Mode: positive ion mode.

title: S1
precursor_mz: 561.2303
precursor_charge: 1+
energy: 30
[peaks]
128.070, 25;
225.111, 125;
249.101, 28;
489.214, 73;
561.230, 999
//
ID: Best ion formula, uncertain: C27H38NaO11+. Another ion of the same compound would help confirm this. Eluted at 1.5 min.

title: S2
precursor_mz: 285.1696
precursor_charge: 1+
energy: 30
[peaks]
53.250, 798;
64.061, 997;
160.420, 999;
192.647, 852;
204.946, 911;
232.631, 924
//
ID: Best ion formula, uncertain: C15H25O5+. A better scan would help confirm this. Some main peaks are unassigned, so the spectrum may be mixed. The spectrum may be mixed. Eluted at 1.5 min.

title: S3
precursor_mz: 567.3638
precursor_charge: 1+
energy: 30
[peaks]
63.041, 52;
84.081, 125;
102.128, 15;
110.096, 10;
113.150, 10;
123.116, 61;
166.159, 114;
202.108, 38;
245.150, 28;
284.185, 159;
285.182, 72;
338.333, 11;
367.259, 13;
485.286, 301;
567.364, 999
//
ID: Best ion formula, uncertain: C30H51N2O8+. A better scan would help confirm this. Estimated probability 0.73. Eluted at 1.5 min.
Annotated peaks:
- 84.081 = C5H10N+
- 102.128 = C6H16N+
- 123.116 = C9H15+
- 166.159 = C11H20N+
- 202.108 = C9H16NO4+
- 284.185 = C15H26NO4+
- 367.259 = C20H35N2O4+
- 485.286 = C24H41N2O8+ (loss of C6H10)
- 567.364 = precursor

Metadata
Sample origin: Caenorhabditis elegans
Mass spectrometer: Thermo Orbitrap ID-X Tribrid
Sample metadata: method: positive mode lipidomics, C18; medium: NGM plates with OP50, 51 mM NaCl; material: whole worms (day 1 adults); genotype: osm-8(dr170) ptr-23(dr180) double mutant; time: day 1 adult; chromatography: Reversed phase; Thermo Accucore Vanquish C18+ UHPLC (100 x 2.1mm, 1.5um)
Dataset: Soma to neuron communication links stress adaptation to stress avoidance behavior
